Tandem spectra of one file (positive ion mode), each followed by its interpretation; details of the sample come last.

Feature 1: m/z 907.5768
MZ 313.276 INT 100
MZ 314.271 INT 28
MZ 454.298 INT 24
MZ 456.292 INT 18
MZ 386.016 INT 16
MZ 597.975 INT 15
MZ 283.288 INT 14
MZ 446.674 INT 14
MZ 476.284 INT 14
MZ 824.933 INT 13
MZ 332.912 INT 13
MZ 272.019 INT 13
MZ 436.273 INT 12
MZ 784.965 INT 12
MZ 473.293 INT 12
MZ 313.367 INT 12
MZ 205.877 INT 12
MZ 233.988 INT 12
MZ 503.141 INT 12 = C13H33N2O14P2+
MZ 610.165 INT 12
MZ 191.122 INT 11
MZ 410.168 INT 11
Assignment: Tentative composition C42H89N2O14P2+. A better scan would help confirm this. RT = 6.6 min

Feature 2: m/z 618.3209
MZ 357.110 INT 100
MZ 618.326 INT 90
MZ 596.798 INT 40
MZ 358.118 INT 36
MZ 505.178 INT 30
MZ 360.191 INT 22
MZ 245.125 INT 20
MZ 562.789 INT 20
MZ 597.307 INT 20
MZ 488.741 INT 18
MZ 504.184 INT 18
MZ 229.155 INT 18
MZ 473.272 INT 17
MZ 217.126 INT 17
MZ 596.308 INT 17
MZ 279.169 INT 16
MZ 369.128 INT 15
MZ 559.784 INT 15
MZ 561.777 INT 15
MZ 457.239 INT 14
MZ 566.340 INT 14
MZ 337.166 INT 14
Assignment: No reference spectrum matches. No formula scored well. RT = 4.5 min

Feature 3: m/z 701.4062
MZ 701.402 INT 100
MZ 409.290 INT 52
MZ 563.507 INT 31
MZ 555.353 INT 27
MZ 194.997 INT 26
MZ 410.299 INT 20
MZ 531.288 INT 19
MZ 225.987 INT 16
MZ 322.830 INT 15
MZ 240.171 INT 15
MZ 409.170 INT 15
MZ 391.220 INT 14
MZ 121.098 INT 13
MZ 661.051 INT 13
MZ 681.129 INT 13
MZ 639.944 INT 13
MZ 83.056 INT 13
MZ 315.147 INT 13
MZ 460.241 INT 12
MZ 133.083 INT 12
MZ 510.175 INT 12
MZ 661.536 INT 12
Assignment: Tentative composition C34H62NaO13+. A better scan would help confirm this. RT = 7.5 min

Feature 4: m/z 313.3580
MZ 296.329 INT 100 = C20H42N+
MZ 175.062 INT 14
MZ 105.033 INT 12
MZ 158.132 INT 12
MZ 47.048 INT 10
MZ 172.979 INT 10
MZ 239.041 INT 10
MZ 297.334 INT 9
MZ 281.834 INT 9
MZ 144.082 INT 8
MZ 171.115 INT 7
MZ 188.793 INT 7
MZ 132.101 INT 6
MZ 294.004 INT 6
MZ 166.112 INT 5
Assignment: Tentative composition C20H45N2+. RT = 7.8 min

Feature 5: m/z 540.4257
MZ 340.320 INT 100 = C21H42NO2+
MZ 283.263 INT 36 = C18H35O2+
MZ 102.090 INT 29 = C5H12NO+
MZ 341.318 INT 24
MZ 300.285 INT 20
MZ 284.264 INT 20
MZ 103.096 INT 18
MZ 540.430 INT 16 = precursor
MZ 233.915 INT 12
MZ 201.073 INT 12
MZ 282.278 INT 12 = C18H36NO+
MZ 307.237 INT 12
MZ 415.180 INT 12
MZ 179.109 INT 11
MZ 187.052 INT 11
MZ 212.084 INT 11
MZ 281.974 INT 11
MZ 284.192 INT 11
MZ 367.221 INT 11
MZ 420.303 INT 11
MZ 421.355 INT 10
MZ 340.363 INT 10
Assignment: Tentative composition C31H58NO6+. RT = 7.8 min

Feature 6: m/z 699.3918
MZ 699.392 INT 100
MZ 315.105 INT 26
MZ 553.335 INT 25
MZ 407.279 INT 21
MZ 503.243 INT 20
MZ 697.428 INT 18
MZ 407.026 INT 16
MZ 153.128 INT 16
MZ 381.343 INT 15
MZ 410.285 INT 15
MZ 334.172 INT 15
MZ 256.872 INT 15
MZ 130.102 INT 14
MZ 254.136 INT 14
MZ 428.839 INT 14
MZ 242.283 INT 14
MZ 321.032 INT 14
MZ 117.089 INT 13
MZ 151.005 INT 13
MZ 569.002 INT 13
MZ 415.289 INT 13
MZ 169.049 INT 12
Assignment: Composition C34H60NaO13+; not identified further. A better scan would help confirm this. RT = 7.3 min

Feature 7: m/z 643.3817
MZ 342.238 INT 100 = C17H32N3O4+
MZ 473.274 INT 41
MZ 211.146 INT 33 = C16H19+
MZ 229.155 INT 30 = C11H21N2O3+
MZ 643.379 INT 29 = precursor
MZ 142.122 INT 28 = C8H16NO+
MZ 183.151 INT 28
MZ 155.081 INT 26 = C7H11N2O2+
MZ 127.088 INT 23
MZ 217.131 INT 23
MZ 343.243 INT 19
MZ 302.150 INT 18 = C16H20N3O3+
MZ 284.142 INT 18 = C21H18N+
MZ 126.056 INT 16 = C6H8NO2+
MZ 245.128 INT 16 = C14H17N2O2+
MZ 474.277 INT 15
MZ 387.239 INT 15
MZ 399.205 INT 14
MZ 227.104 INT 13
MZ 267.170 INT 13 = C14H23N2O3+
MZ 98.058 INT 13
MZ 489.307 INT 12
Assignment: Tentative composition C33H51N6O7+. RT = 4.3 min.
Possible structures (probability): CCC(C)C(NC(=O)C(NC(=O)C1CCCN1C(=O)C(Cc1ccccc1)NC(=O)C1CCCN1C(=O)CN)C(C)CC)C(=O)O as [M+H]+ 0.19; CCC(C)C(NC(=O)C1CCCN1C(=O)C(Cc1ccccc1)NC(=O)C1CCCN1C(=O)CN)C(=O)NC(CC(C)C)C(=O)O as [M+H]+ 0.18; COC(=O)CN1CCC=CCCN(C(C)=O)CC(=O)NC(CC(C)C)C(=O)N2CCCC2C(=O)NC(Cc2ccccc2)C1=O as [M+NH4]+ 0.08; something else 0.55

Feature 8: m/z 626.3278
MZ 273.134 INT 100
MZ 183.148 INT 88 = C10H19N2O+
MZ 301.128 INT 76
MZ 229.155 INT 65 = C11H21N2O3+
MZ 274.134 INT 41
MZ 211.143 INT 40 = C11H19N2O2+
MZ 398.184 INT 33 = C20H24N5O4+
MZ 283.166 INT 32
MZ 188.051 INT 20
MZ 326.208 INT 17
MZ 393.192 INT 17
MZ 205.082 INT 17
MZ 301.292 INT 15
MZ 159.104 INT 15
MZ 327.044 INT 15
MZ 397.195 INT 15
MZ 280.707 INT 14
MZ 246.194 INT 14 = C15H24N3+
MZ 269.135 INT 14
MZ 84.077 INT 14
MZ 156.902 INT 14
MZ 200.138 INT 13 = C9H18N3O2+
Assignment: Ion C31H44N7O7+, likely [M+H]+ of C31H43N7O7; structure open. A better scan would help confirm this. RT = 4.9 min

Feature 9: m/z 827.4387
MZ 425.215 INT 100
MZ 426.220 INT 35
MZ 524.470 INT 28
MZ 427.222 INT 25
MZ 523.468 INT 14
MZ 175.130 INT 8
MZ 823.429 INT 7
MZ 296.214 INT 6
MZ 193.134 INT 5
MZ 198.870 INT 5
MZ 307.347 INT 5
MZ 823.574 INT 5
MZ 824.456 INT 5
MZ 237.223 INT 5 = C16H29O+
MZ 444.052 INT 5
MZ 525.474 INT 5
MZ 95.085 INT 5 = C7H11+
MZ 471.233 INT 5 = C25H36NaO7+
MZ 624.872 INT 5
MZ 99.083 INT 5
MZ 402.220 INT 5
MZ 537.108 INT 4
Assignment: Tentative composition C40H68NaO16+. RT = 7.9 min

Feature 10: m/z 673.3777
MZ 673.377 INT 100 = precursor
MZ 381.261 INT 87
MZ 315.103 INT 46
MZ 527.317 INT 37 = C26H48NaO9+
MZ 503.243 INT 30
MZ 211.131 INT 17
MZ 382.264 INT 17
MZ 357.191 INT 11 = C18H29O7+
MZ 504.242 INT 9
MZ 528.319 INT 8
MZ 383.264 INT 7
MZ 153.134 INT 7
MZ 381.344 INT 6
MZ 100.029 INT 6
MZ 172.076 INT 5
MZ 145.053 INT 5
MZ 212.137 INT 5
MZ 214.084 INT 5
MZ 504.436 INT 5
MZ 293.970 INT 5
MZ 380.800 INT 5
MZ 473.908 INT 5
Assignment: Tentatively Rha-Rha-C10-C10, CCCCCCCC(CC(=O)O)OC(=O)CC(CCCCCCC)OC1OC(C)C(O)C(O)C1OC1OC(C)C(O)C(O)C1O or a related isomer (C32H58O13, [M+Na]+). Likely class: Fatty Acyls. RT = 6.9 min.
Possible structures for C32H58O13 [M+Na]+ (probability): Rha-Rha-C10-C10, CCCCCCCC(CC(=O)O)OC(=O)CC(CCCCCCC)OC1OC(C)C(O)C(O)C1OC1OC(C)C(O)C(O)C1O 0.62; CCCCCCCC(CC(=O)O)OC(=O)CC(CCCCCCC)OC1OC(C)C(O)C(OC2OC(C)C(O)C(O)C2O)C1O 0.06; CCCCCCCC(CC(=O)O)OC(=O)CC(CCCCCCC)OC1(OC2OC(C)C(O)C(O)C2O)COC(C)C(O)C1O 0.05; CCCCCC(C)C(CC(=O)O)OC(=O)CC(OC1OC(C)C(O)C(O)C1OC1OC(C)C(O)C(O)C1O)C(C)CCCCC 0.04; something else 0.23

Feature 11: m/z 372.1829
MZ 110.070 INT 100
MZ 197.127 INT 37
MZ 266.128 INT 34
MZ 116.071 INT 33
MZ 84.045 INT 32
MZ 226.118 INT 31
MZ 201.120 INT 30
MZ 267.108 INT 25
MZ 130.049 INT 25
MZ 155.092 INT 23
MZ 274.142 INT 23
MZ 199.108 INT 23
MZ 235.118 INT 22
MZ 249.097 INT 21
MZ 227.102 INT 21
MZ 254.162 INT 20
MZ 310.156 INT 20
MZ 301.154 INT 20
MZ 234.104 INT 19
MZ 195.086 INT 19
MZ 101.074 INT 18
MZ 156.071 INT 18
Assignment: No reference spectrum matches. No formula scored well. By mass alone: 130.049 C5H8NO3+, 116.071 C5H10NO2+, 84.045 C4H6NO+. Possible markers: 84.045 (glutamate or glutamine fragment). RT = 1.1 min

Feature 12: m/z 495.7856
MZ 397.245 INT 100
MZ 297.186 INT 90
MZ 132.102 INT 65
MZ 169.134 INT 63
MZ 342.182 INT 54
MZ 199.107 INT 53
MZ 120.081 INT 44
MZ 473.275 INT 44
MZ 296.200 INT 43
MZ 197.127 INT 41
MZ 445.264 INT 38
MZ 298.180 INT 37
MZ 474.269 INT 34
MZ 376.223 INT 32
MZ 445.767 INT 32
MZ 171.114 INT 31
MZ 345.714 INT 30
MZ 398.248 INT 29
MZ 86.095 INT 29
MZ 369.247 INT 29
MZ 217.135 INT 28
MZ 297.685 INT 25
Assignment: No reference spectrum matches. No formula scored well. By mass alone: 132.102 C6H14NO2+, 120.081 C8H10N+, 86.095 C5H12N+. Possible markers: 120.081 (phenylalanine immonium), 86.095 (leucine or isoleucine immonium). RT = 4.6 min

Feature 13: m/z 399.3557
MZ 296.294 INT 100 = C19H38NO+
MZ 297.296 INT 16
MZ 216.004 INT 9
MZ 136.076 INT 8 = C8H10NO+
MZ 254.307 INT 8
MZ 97.096 INT 7
MZ 296.348 INT 7
MZ 269.076 INT 7
MZ 111.074 INT 7
MZ 99.114 INT 7
MZ 121.070 INT 7
MZ 225.154 INT 7
MZ 72.880 INT 6
MZ 104.047 INT 6
MZ 297.360 INT 6
MZ 229.973 INT 6
MZ 151.122 INT 6 = C9H15N2+
MZ 228.907 INT 6
MZ 246.987 INT 6
MZ 95.082 INT 6
MZ 228.020 INT 6
MZ 116.070 INT 6 = C5H10NO2+
Assignment: Ion C23H47N2O3+, likely [M+H]+ of C23H46N2O3; structure open. Likely class: Carboxylic acids and derivatives. RT = 6.7 min.
Possible structures for C23H46N2O3 [M+H]+ (probability): pendecamaine, CCCCCCCCCCCCCCCC(=O)NCCC[N+](C)(C)CC(=O)[O-] 0.50; something else 0.50

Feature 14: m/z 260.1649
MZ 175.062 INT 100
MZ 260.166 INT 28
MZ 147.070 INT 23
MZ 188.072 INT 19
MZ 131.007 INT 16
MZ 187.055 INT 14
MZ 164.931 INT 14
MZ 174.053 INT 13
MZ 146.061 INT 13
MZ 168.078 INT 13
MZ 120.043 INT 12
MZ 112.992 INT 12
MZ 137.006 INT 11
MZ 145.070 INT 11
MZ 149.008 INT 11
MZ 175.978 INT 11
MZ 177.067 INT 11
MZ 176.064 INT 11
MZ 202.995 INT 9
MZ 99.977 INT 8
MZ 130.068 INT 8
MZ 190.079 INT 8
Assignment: Likely 2-heptyl-3-hydroxy-4(1H)-Quinolone, CCCCCCCc1nc2ccccc2c(O)c1O or a close isomer (C16H21NO2, [M+H]+). RT = 7.9 min

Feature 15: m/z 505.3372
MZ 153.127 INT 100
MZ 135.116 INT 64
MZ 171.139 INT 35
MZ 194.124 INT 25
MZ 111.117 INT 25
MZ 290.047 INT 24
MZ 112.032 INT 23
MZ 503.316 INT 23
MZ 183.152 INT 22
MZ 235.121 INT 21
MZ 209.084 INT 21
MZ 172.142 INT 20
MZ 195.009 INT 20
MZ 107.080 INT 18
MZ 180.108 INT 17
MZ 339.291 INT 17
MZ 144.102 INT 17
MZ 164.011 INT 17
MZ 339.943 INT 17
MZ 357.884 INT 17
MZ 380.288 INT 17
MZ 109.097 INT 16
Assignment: Likely Rha-C10-C10, CCCCCCCC(CC(=O)O)OC(=O)CC(CCCCCCC)OC1OC(C)C(O)C(O)C1O or a close isomer (C26H48O9, [M+H]+). Much of the strong signal is not assigned to this ion. RT = 6.9 min

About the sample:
Species named by the depositors: Homo sapiens
MS platform: maXis
Preparation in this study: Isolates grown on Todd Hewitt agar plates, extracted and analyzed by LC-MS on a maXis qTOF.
Study design: Clinical bacterial isolates from cystic fibrosis patients were grown on Todd Hewitt agar and profiled by LC-MS. Runs include isolates of several species plus blanks and mixed controls.
Medium: Todd Hewitt agar
Material: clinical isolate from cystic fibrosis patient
Study: CF Strains Todd Hewitt Agar
Keywords: Cystic fibrosis, bacterial isolates
